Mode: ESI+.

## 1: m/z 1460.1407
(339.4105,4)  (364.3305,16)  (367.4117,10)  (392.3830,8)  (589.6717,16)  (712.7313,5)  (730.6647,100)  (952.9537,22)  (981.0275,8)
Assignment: Tentative composition C82H161N2O14P2+. Another ion of the same compound would help confirm this. Some main peaks are unassigned, so the spectrum may be mixed. Retention time: 60.3 min.

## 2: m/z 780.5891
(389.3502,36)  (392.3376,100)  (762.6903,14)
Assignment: Tentative composition C45H83NO7P+. Retention time: 60.4 min.

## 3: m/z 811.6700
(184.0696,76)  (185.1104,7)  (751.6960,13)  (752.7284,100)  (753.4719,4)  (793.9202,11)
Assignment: Tentative composition C47H92N2O6P+. Some main peaks are unassigned, so the spectrum may be mixed. Retention time: 60.5 min.

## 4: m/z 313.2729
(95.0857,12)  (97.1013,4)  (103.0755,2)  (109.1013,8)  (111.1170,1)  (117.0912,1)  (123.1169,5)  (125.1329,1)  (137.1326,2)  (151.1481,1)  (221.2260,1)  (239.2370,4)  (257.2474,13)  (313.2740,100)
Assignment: Likely the lipid MG 16:0 (C19H38O4, [M+H-H2O]+). Confidence 0.74. Retention time: 60.6 min.
Assigned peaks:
  95.0857 = C7H11+
  97.1013 = C7H13+
  103.0755 = C5H11O2+
  109.1013 = C8H13+
  111.1170 = C8H15+
  117.0912 = C6H13O2+ loss of C13H24O
  123.1169 = C9H15+ loss of C10H22O3
  125.1329 = C9H17+ loss of C10H20O3
  137.1326 = C10H17+ loss of C9H20O3
  151.1481 = C11H19+ loss of C8H18O3
  221.2260 = C16H29+ loss of C3H8O3
  239.2370 = C16H31O+ loss of C3H6O2
  257.2474 = C16H33O2+ loss of C3H4O
  313.2740 = C19H37O3+ (precursor)

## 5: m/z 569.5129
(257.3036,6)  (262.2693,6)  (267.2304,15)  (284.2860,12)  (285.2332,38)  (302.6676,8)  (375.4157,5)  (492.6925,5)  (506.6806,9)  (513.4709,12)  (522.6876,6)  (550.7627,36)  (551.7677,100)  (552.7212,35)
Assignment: Tentative composition C35H69O5+. Another ion of the same compound would help confirm this. Retention time: 60.6 min.

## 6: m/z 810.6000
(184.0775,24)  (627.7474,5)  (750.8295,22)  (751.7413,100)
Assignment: Tentative composition C46H85NO8P+. Some main peaks are unassigned, so the spectrum may be mixed. Retention time: 60.6 min.

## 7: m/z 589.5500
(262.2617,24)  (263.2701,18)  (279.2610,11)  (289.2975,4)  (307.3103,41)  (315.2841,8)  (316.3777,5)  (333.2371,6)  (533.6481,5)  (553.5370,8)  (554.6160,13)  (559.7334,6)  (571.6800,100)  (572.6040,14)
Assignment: Composition C39H73O3+; not identified further. This scan alone may not settle the call. Some main peaks are unassigned, so the spectrum may be mixed. Retention time: 60.7 min.

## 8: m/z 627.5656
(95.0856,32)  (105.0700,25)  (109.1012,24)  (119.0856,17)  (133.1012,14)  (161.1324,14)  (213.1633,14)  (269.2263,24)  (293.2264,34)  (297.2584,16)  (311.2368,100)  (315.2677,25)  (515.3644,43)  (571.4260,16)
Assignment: Small ions: 161.1324 C12H17+, 133.1012 C10H13+, 119.0856 C9H11+, 109.1012 C8H13+, 105.0700 C8H9+, 95.0856 C7H11+. Retention time: 60.7 min.

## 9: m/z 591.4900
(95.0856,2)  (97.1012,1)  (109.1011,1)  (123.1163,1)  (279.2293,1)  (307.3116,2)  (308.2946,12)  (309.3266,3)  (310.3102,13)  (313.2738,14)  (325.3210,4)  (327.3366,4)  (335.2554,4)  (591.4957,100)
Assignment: Tentative composition C35H68NaO5+. Retention time: 60.7 min.

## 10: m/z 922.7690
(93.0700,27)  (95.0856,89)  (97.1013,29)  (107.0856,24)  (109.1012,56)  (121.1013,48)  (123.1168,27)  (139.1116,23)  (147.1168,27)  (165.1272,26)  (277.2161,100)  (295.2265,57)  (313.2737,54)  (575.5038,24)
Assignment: Tentative composition C55H104NO9+. Retention time: 60.8 min.
Assigned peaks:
  93.0700 = C7H9+
  95.0856 = C7H11+
  97.1013 = C7H13+
  107.0856 = C8H11+
  109.1012 = C8H13+
  121.1013 = C9H13+
  123.1168 = C9H15+
  139.1116 = C9H15O+
  147.1168 = C11H15+
  165.1272 = C11H17O+
  277.2161 = C18H29O2+
  295.2265 = C18H31O3+
  313.2737 = C19H37O3+
  575.5038 = C37H67O4+

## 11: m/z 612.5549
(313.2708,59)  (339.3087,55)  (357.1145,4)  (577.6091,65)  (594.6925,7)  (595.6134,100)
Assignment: Composition C37H74NO5+; not identified further. This scan alone may not settle the call. Some main peaks are unassigned, so the spectrum may be mixed. Retention time: 60.8 min.

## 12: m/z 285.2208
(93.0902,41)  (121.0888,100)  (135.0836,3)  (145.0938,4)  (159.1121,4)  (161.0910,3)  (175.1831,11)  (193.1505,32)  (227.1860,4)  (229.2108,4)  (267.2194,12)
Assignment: Composition C20H29O+; not identified further. This scan alone may not settle the call. Some main peaks are unassigned, so the spectrum may be mixed. Retention time: 60.8 min.

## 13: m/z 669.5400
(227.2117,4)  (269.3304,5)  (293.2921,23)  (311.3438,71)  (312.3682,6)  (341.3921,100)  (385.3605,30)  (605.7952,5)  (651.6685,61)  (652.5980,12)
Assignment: Composition C43H73O5+; not identified further. This scan alone may not settle the call. Some main peaks are unassigned, so the spectrum may be mixed. Retention time: 60.9 min.

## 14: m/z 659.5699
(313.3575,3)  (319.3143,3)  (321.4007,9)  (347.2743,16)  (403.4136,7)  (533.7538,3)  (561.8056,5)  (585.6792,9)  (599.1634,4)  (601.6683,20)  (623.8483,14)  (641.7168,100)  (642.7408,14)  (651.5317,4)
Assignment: Tentative composition C41H75N2O4+. Another ion of the same compound would help confirm this. Retention time: 60.9 min.

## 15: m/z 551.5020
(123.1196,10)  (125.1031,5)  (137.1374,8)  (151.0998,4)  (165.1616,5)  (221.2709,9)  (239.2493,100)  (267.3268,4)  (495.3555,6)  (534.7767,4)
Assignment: Composition C35H67O4+; not identified further. This scan alone may not settle the call. Retention time: 60.9 min.

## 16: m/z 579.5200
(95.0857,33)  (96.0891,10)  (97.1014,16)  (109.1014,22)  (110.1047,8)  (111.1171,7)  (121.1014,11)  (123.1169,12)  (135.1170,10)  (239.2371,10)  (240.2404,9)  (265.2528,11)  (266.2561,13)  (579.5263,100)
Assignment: Small ions: 135.1170 C10H15+, 123.1169 C9H15+, 121.1014 C9H13+, 111.1171 C8H15+, 109.1014 C8H13+, 97.1014 C7H13+, 95.0857 C7H11+. Retention time: 61.0 min.

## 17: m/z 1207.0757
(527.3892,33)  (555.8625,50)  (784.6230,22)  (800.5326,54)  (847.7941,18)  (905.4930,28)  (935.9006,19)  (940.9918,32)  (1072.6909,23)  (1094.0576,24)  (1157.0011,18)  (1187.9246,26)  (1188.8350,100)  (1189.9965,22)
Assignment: Composition C74H144NO10+; not identified further. Another ion of the same compound would help confirm this. Some main peaks are unassigned, so the spectrum may be mixed. Retention time: 61.0 min.

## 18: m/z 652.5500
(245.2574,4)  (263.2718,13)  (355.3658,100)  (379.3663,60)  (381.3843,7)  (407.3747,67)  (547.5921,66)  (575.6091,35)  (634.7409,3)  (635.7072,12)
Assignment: Composition C39H74NO6+; not identified further. This scan alone may not settle the call. Some main peaks are unassigned, so the spectrum may be mixed. Retention time: 61.0 min.

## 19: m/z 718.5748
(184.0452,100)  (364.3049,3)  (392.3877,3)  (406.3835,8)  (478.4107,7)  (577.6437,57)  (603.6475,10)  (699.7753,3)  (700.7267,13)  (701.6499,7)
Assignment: Tentative composition C40H81NO7P+. Retention time: 61.1 min.

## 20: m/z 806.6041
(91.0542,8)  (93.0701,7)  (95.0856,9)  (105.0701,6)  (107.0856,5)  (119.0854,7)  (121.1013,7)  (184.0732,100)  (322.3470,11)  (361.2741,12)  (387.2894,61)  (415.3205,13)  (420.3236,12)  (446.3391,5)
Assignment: Tentative composition C47H85NO7P+. Confidence 0.69. Retention time: 61.2 min.
Assigned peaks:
  91.0542 = C7H7+
  93.0701 = C7H9+
  95.0856 = C7H11+
  105.0701 = C8H9+
  107.0856 = C8H11+
  119.0854 = C9H11+
  121.1013 = C9H13+
  184.0732 = C5H15NO4P+
  322.3470 = C22H44N+
  361.2741 = C23H37O3+
  387.2894 = C25H39O3+
  415.3205 = C27H43O3+
  446.3391 = C24H49NO4P+

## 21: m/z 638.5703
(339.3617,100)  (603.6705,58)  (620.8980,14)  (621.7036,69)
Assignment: Tentative composition C39H76NO5+. Retention time: 61.2 min.

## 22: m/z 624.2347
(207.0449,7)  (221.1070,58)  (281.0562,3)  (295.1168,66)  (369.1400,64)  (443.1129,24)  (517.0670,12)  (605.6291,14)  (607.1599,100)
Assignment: Likely siloxane background ion. This scan alone may not settle the call. Confidence 0.93. Retention time: 61.3 min.

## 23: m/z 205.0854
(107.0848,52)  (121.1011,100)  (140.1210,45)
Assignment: Tentative composition C12H13O3+. Confidence 0.59. Retention time: 61.3 min.
Assigned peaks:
  107.0848 = C8H11+ loss of C4H2O3
  121.1011 = C9H13+ loss of C3O3

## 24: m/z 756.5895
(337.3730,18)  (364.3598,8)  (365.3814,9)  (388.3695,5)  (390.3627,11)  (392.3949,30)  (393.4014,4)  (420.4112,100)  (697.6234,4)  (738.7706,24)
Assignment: Composition C43H83NO7P+; not identified further. This scan alone may not settle the call. Retention time: 61.4 min.

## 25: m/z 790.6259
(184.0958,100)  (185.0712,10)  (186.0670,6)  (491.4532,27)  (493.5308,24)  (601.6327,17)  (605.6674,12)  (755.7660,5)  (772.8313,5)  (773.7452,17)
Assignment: Tentative composition C44H89NO8P+. This scan alone may not settle the call. Confidence 0.70. Retention time: 61.4 min.
Assigned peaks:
  184.0958 = C9H14NO3+
  493.5308 = C34H69O+
  601.6327 = C42H81O+ loss of C2H8NO7P

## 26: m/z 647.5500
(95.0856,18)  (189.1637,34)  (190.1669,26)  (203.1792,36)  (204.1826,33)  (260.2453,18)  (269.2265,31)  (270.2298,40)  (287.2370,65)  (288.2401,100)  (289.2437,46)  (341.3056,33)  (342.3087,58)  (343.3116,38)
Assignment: Small ions: 95.0856 C7H11+. Retention time: 61.4 min.

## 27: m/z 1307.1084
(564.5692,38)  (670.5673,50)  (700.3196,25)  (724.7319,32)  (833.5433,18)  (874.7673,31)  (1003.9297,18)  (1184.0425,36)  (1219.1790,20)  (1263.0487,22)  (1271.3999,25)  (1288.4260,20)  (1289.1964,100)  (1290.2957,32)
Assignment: Tentative composition C82H148NO10+. Another ion of the same compound would help confirm this. Some main peaks are unassigned, so the spectrum may be mixed. Retention time: 61.4 min.

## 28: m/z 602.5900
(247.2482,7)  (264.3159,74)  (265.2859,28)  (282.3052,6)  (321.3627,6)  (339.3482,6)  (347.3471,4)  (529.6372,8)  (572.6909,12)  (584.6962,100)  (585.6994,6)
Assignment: Composition C40H76NO2+; not identified further. This scan alone may not settle the call. Some main peaks are unassigned, so the spectrum may be mixed. Retention time: 61.5 min.

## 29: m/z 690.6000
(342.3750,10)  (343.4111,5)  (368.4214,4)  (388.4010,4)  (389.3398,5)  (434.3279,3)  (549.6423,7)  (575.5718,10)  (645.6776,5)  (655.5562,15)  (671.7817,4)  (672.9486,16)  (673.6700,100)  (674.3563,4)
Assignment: Tentative composition C43H80NO5+. Some main peaks are unassigned, so the spectrum may be mixed. Retention time: 61.5 min.

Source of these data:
Organism or sample type: Mus musculus; MERS coronavirus
Instrument: LTQ Orbitrap Velos
Time: day 2
Dose: 5x10^4 pfu
Method: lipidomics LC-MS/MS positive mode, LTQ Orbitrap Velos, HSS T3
Treatment: icMERS-CoV MA1 infection, 5x10^4 pfu
Strain: C57BL/6J-hDPP4
Material: lung
Study: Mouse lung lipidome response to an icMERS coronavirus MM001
